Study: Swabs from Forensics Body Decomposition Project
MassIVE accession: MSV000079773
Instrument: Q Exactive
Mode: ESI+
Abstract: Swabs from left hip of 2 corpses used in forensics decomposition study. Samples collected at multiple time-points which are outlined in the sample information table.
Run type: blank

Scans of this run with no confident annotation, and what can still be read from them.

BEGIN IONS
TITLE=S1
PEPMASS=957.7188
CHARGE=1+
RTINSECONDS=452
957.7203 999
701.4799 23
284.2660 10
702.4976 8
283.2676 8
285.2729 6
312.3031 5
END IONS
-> Ion formula probably C52H102NaO13+. Another ion of the same compound would help confirm this.

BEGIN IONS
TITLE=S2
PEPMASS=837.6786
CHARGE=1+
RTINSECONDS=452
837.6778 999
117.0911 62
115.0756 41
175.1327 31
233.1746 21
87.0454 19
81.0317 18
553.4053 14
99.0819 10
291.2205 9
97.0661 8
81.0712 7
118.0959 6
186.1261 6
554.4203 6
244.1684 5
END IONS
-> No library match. Formula: undetermined. By mass alone: 99.0819 C6H11O+, 97.0661 C6H9O+, 87.0454 C4H7O2+, 81.0712 C6H9+.

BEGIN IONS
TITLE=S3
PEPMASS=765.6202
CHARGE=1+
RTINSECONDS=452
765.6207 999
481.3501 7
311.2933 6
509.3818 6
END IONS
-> [M+Na]+ of C44H86O8; probably CCCCCCCCCCCCCCCCCC(=O)OCCOCCOCCOCCOCCOC(=O)CCCCCCCCCCCCCCC or a near isomer. Class: Glycerolipids. Another ion of the same compound would help confirm this. (p = 0.73).
Annotated peaks: m/z 311.2933 C20H39O2+; m/z 481.3501 C26H50NaO6+; m/z 509.3818 C28H54NaO6+; m/z 765.6207 C44H86NaO8+ (precursor)

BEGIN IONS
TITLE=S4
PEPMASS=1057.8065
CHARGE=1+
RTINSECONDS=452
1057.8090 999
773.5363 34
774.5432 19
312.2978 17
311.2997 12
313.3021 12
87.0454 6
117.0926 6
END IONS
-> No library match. Formula: undetermined. By mass alone: 117.0926 C6H13O2+, 87.0454 C4H7O2+.

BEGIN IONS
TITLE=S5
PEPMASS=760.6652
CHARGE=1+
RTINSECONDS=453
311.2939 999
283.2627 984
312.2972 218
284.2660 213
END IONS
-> [M+NH4]+ of C44H86O8; probably CCCCCCCCCCCCCCCCCC(=O)OCCOCCOCCOCCOCCOC(=O)CCCCCCCCCCCCCCC or a near isomer. Class: Glycerolipids. (p = 0.78).
Annotated peaks: m/z 283.2627 C18H35O2+; m/z 311.2939 C20H39O2+
Structure candidates for C44H86O8 [M+NH4]+, most likely first: CCCCCCCCCCCCCCCCCC(=O)OCCOCCOCCOCCOCCOC(=O)CCCCCCCCCCCCCCC (78%); not listed (22%)

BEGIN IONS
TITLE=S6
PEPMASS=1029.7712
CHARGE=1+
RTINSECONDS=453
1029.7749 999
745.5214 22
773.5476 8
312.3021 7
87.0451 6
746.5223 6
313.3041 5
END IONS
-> Ion formula probably C56H110NaO14+. A better scan would help confirm this.

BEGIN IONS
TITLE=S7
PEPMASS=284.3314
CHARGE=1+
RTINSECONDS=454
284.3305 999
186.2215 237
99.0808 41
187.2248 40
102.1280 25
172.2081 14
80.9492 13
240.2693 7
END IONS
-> Ion formula probably C19H42N+. (p = 0.77).
Annotated peaks: m/z 102.1280 C6H16N+; m/z 186.2215 C12H28N+ (loss of C7H14); m/z 284.3305 C19H42N+ (precursor)

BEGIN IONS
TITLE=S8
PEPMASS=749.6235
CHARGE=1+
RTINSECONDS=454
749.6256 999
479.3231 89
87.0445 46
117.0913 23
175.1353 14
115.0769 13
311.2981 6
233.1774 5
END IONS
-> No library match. Tentative formulas, best first: C41H85N2O9+ 0.17. By mass alone: 115.0769 C6H11O2+, 87.0445 C4H7O2+.

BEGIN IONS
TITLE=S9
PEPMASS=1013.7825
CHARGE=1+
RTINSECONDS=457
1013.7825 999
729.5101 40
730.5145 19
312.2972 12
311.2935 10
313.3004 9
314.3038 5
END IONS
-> Ion formula probably C56H110NaO13+. (p = 0.58).
Annotated peaks: m/z 311.2935 C20H39O2+; m/z 729.5101 C38H74NaO11+; m/z 1013.7825 C56H110NaO13+ (precursor)
Structure candidates for C56H110O13 [M+Na]+, most likely first: CCCCCCCCCCCCCCCCCC(=O)OCCOCCOCCOCCOCCOCCOCCOCCOCCOCCOC(=O)CCCCCCCCCCCCCCCCC (46%); not listed (54%)

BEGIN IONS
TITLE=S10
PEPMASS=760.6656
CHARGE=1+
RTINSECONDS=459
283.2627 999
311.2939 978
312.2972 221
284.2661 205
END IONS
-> [M+NH4]+ of C44H86O8; probably CCCCCCCCCCCCCCCCCC(=O)OCCOCCOCCOCCOCCOC(=O)CCCCCCCCCCCCCCC or a near isomer. Class: Glycerolipids. (p = 0.78).
Annotated peaks: m/z 283.2627 C18H35O2+; m/z 311.2939 C20H39O2+
Structure candidates for C44H86O8 [M+NH4]+, most likely first: CCCCCCCCCCCCCCCCCC(=O)OCCOCCOCCOCCOCCOC(=O)CCCCCCCCCCCCCCC (78%); not listed (22%)

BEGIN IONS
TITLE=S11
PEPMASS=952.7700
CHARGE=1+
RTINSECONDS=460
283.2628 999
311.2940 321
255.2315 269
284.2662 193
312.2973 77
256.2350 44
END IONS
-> C52H106NO13+; most likely C52H102O13 as [M+NH4]+. No structure assigned. Class: Glycerolipids. (p = 0.80).
Annotated peaks: m/z 255.2315 C16H31O2+; m/z 283.2628 C18H35O2+; m/z 311.2940 C20H39O2+
Structure candidates for C52H102O13 [M+NH4]+, most likely first: CCCCCCCCCCCCCCCC(=O)OCCOCCOCCOCCOCCOCCOCCOCCOCCOCCOC(=O)CCCCCCCCCCCCCCC (45%); CCCCCCCCCCCCCCCCCC(=O)OCCOCCOCCOCCOCCOCCOCCOCCOCCOCCOC(=O)CCCCCCCCCCCCC (in silico) (6%); not listed (49%)

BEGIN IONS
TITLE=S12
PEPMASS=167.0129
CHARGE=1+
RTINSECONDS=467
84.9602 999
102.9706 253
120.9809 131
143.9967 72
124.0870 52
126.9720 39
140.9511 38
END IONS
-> Reads as inorganic or metal-containing ion. (p = 0.80)

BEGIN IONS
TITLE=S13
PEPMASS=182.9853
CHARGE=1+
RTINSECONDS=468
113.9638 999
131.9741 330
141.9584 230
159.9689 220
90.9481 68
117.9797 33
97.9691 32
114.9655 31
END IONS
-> Reads as inorganic or metal-containing ion. (p = 0.80)

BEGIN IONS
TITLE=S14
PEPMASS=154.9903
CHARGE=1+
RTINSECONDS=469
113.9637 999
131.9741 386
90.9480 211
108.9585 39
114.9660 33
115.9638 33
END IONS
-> Reads as inorganic or metal-containing ion. (p = 0.80)

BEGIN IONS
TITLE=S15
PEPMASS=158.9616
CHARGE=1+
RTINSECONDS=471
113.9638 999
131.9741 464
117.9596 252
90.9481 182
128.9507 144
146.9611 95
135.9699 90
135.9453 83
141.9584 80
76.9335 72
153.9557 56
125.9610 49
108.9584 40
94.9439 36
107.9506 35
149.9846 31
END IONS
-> Reads as inorganic or metal-containing ion. (p = 0.80)

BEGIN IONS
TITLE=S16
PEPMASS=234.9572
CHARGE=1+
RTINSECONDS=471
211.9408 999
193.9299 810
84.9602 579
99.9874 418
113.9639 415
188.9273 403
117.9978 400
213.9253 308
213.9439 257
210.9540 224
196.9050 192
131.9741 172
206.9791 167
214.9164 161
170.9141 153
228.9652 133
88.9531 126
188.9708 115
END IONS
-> Reads as inorganic or metal-containing ion. (p = 0.80)

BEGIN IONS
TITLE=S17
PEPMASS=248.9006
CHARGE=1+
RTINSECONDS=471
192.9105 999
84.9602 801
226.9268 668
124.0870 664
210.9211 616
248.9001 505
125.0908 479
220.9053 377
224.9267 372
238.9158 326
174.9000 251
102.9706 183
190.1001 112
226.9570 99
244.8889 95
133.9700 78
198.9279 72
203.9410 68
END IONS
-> Reads as inorganic or metal-containing ion. (p = 0.80)

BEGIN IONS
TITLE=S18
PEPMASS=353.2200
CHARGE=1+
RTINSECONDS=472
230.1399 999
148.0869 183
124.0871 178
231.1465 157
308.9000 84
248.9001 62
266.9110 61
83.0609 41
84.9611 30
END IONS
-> Likely magnesium adduct ion: MgC13H35N3O4S+. (p = 0.71)

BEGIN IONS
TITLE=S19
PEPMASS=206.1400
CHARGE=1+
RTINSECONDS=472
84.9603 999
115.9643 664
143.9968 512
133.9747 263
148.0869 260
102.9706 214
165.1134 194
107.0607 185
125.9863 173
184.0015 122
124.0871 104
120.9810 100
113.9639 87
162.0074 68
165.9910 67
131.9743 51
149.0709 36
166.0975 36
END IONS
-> Ion formula probably C10H16N5+. A better scan would help confirm this. Some main peaks are unassigned, so the spectrum may be mixed.

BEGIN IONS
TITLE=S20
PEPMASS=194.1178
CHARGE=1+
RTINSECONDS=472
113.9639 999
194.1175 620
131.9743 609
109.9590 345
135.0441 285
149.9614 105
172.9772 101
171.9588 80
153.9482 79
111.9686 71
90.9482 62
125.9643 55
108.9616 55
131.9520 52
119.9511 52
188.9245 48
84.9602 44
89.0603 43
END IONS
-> Ion formula probably C11H16NO2+. Some main peaks are unassigned, so the spectrum may be mixed.

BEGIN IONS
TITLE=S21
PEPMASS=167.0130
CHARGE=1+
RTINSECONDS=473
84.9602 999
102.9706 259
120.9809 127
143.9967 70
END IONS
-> Reads as inorganic or metal-containing ion. (p = 0.80)

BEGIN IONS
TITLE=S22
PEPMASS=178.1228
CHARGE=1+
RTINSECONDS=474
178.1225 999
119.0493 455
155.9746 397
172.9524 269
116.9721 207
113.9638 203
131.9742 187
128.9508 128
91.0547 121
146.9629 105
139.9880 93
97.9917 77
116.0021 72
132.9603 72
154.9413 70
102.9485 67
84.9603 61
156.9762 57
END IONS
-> Ion formula probably C11H16NO+.

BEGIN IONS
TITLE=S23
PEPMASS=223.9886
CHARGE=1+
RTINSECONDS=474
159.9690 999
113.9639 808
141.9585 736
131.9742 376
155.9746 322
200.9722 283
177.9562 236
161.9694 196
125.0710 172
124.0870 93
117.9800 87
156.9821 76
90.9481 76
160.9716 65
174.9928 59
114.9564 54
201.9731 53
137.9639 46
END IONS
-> Reads as inorganic or metal-containing ion. (p = 0.80)

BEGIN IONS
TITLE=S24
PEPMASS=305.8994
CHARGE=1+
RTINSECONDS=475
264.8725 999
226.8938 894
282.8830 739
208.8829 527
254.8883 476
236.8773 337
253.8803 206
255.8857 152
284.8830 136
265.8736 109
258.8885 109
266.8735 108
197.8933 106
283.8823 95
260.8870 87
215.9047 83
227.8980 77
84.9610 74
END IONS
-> Reads as inorganic or metal-containing ion. (p = 0.80)

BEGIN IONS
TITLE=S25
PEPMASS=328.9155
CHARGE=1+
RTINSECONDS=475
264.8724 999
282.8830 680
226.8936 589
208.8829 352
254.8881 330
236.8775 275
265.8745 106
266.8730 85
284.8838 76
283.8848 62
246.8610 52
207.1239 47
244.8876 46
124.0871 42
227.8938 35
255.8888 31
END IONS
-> Reads as inorganic or metal-containing ion. (p = 0.80)
